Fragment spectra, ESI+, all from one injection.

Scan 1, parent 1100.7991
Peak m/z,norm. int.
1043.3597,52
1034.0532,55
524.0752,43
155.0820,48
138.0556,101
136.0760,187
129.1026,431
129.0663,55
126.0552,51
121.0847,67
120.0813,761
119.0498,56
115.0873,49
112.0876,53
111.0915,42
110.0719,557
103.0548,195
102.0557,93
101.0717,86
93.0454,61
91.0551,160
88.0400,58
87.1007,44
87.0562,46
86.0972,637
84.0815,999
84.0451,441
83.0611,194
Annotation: Low-mass fragments fit 129.0663 C5H9N2O2+, 120.0813 C8H10N+, 112.0876 C5H10N3+, 110.0719 C5H8N3+, 103.0548 C8H7+, 102.0557 C4H8NO2+, 101.0717 C4H9N2O+, 93.0454 C5H5N2+, 91.0551 C7H7+, 88.0400 C3H6NO2+, 86.0972 C5H12N+, 84.0815 C5H10N+, 84.0451 C4H6NO+, 83.0611 C4H7N2+. Retention time: 6.0 min.

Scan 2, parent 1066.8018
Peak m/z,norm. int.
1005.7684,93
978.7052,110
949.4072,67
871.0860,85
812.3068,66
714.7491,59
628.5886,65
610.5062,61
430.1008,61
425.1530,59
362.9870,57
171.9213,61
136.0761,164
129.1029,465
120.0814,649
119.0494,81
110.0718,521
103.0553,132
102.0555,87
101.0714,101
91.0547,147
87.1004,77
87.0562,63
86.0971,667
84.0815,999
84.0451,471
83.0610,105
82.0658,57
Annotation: Low-mass fragments fit 120.0814 C8H10N+, 110.0718 C5H8N3+, 103.0553 C8H7+, 102.0555 C4H8NO2+, 101.0714 C4H9N2O+, 91.0547 C7H7+, 87.0562 C3H7N2O+, 86.0971 C5H12N+, 84.0815 C5H10N+, 84.0451 C4H6NO+, 83.0610 C4H7N2+, 82.0658 C5H8N+. Retention time: 6.0 min.

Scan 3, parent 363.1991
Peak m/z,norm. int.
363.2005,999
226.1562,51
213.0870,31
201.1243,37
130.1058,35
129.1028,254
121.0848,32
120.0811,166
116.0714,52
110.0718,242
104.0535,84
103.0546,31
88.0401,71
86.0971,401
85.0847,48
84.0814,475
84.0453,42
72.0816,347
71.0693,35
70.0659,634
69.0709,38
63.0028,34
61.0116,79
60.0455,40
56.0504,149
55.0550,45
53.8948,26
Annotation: Low-mass fragments fit 120.0811 C8H10N+, 116.0714 C5H10NO2+, 110.0718 C5H8N3+, 88.0401 C3H6NO2+, 86.0971 C5H12N+, 84.0814 C5H10N+, 84.0453 C4H6NO+, 72.0816 C4H10N+, 70.0659 C4H8N+, 69.0709 C5H9+, 60.0455 C2H6NO+, 56.0504 C3H6N+, 55.0550 C4H7+. Candidate ion formulas, none certain: C13H27N6O6+ (score 0.10, explains 86%). Retention time: 2.3 min.

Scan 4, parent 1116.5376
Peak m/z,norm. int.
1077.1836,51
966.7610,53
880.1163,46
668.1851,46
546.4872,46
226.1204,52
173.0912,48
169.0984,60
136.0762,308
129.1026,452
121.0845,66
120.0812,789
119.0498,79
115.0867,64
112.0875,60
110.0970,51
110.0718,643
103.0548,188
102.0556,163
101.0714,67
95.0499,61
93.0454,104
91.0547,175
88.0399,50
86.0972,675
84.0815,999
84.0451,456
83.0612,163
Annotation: Low-mass fragments fit 120.0812 C8H10N+, 115.0867 C5H11N2O+, 112.0875 C5H10N3+, 110.0970 C7H12N+, 110.0718 C5H8N3+, 103.0548 C8H7+, 102.0556 C4H8NO2+, 101.0714 C4H9N2O+, 95.0499 C6H7O+, 93.0454 C5H5N2+, 91.0547 C7H7+, 86.0972 C5H12N+, 84.0815 C5H10N+, 84.0451 C4H6NO+, 83.0612 C4H7N2+. Retention time: 6.0 min.

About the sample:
Sample origin: Mus musculus
MS platform: Q Exactive Plus
Sample metadata: treatment: uninfected control; method: C8 reverse phase, positive polarity, ddMS2, Q Exactive Plus; health: healthy; extract: methanol-water then dichloromethane-methanol; material: lung tissue; latitude and longitude as deposited: 35.19 N, 97.44 W
Dataset: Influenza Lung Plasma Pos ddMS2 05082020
